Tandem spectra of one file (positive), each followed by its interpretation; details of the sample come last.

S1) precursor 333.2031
55.9347 -- 5
72.9373 -- 5
90.9476 -- 5
151.9767 -- 2
165.9711 -- 2
179.9863 -- 2
215.0520 -- 2
281.0959 -- 2
283.1135 -- 5
303.1030 -- 4
315.1931 -- 36 C18H28NaO3+ (loss of H2O)
316.1964 -- 2
331.1335 -- 10
333.2035 -- 100 precursor
Likely formula C18H30O4 ([M+Na]+, ion C18H30NaO4+). This scan alone may not settle the call. tR 6.3 min.

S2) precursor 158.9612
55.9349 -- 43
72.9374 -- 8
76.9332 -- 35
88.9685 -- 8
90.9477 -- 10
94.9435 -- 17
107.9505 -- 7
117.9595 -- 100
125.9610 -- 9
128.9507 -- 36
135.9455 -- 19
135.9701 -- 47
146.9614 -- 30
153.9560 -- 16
Likely inorganic or metal-containing ion. tR 6.4 min.

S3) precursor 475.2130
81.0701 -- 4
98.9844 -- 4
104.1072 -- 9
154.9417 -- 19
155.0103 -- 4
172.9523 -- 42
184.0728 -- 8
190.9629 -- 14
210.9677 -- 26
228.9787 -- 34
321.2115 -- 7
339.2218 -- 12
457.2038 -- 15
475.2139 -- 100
Neutral losses: H2O to 457.2038. Fragments with one fitting formula: 104.1072 C5H14NO+, 81.0701 C6H9+. Commonly read as 104.1072 (choline), though other structures fit. tR 6.3 min.

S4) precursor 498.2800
60.0813 -- 5 C3H10N+
86.0965 -- 22 C5H12N+
88.0393 -- 11 C3H6NO2+
104.1069 -- 93 C5H14NO+
105.1103 -- 24
106.0499 -- 5 C3H8NO3+
124.9998 -- 9 C2H6O4P+
155.0104 -- 5 C3H8O5P+
184.0733 -- 100 C5H15NO4P+
185.0768 -- 32
186.0780 -- 6
313.2729 -- 13 C19H37O3+
475.2151 -- 6
479.3336 -- 7
Tentatively the lipid LPS 16:0 (C22H44NO9P, [M+H]+). This scan alone may not settle the call. tR 6.3 min.

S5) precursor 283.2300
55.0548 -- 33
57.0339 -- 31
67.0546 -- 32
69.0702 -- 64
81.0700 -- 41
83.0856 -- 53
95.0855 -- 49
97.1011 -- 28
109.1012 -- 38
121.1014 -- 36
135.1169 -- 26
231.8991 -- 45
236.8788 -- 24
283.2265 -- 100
Fragments with one fitting formula: 83.0856 C6H11+, 81.0700 C6H9+, 69.0702 C5H9+, 67.0546 C5H7+, 57.0339 C3H5O+, 55.0548 C4H7+. tR 6.3 min.

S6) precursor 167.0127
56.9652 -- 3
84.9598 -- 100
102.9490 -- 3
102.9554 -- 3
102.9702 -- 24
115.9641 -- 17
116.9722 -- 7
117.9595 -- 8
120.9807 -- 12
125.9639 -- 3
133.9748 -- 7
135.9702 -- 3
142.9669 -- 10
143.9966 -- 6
Likely inorganic or metal-containing ion. tR 6.3 min.

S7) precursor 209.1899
67.0546 -- 24 C5H7+
69.0702 -- 44 C5H9+
81.0700 -- 43 C6H9+
83.0857 -- 30 C6H11+
93.0700 -- 23 C7H9+
95.0855 -- 46 C7H11+
107.0857 -- 17 C8H11+
109.1012 -- 38 C8H13+
117.9596 -- 100
121.1012 -- 48 C9H13+ (loss of C5H12O)
135.1170 -- 33 C10H15+ (loss of C4H10O)
135.9701 -- 40
191.1796 -- 34 C14H23+ (loss of H2O)
209.1901 -- 78 precursor
Composition C14H25O+; not identified further. tR 6.3 min.

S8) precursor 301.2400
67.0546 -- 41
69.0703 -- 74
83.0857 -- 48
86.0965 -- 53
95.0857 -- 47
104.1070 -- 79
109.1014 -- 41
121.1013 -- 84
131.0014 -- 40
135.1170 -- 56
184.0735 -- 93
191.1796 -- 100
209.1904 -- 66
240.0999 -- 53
Fragments with one fitting formula: 109.1014 C8H13+, 95.0857 C7H11+, 86.0965 C5H12N+, 83.0857 C6H11+, 69.0703 C5H9+, 67.0546 C5H7+. tR 6.3 min.

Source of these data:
Organism: Mus musculus
Acquired on: Q Exactive
Method: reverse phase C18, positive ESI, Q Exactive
Extract: methanol-water (1:1)
Material: ileum
Title: ABX 3D Mouse Plates 1-16
Keywords: 3DMouse
Repository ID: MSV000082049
